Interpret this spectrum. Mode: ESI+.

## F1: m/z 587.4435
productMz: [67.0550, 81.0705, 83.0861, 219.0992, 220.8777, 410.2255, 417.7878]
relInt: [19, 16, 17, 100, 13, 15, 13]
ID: Low-mass fragments fit 83.0861 C6H11+, 81.0705 C6H9+. RT = 1226 s

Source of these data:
Organism: Homo sapiens
Instrument: Q Exactive Plus
Study design: Blood plasma lipid extracts from lean non-diabetic, obese non-diabetic and obese type 2 diabetic individuals were profiled to identify and quantify oxidized complex lipids (epilipidome). The design compares three phenotype groups with about 50 individuals each.
Sample metadata: material: blood plasma; extract: MTBE/methanol; clinical group: lean, no diabetes
Study: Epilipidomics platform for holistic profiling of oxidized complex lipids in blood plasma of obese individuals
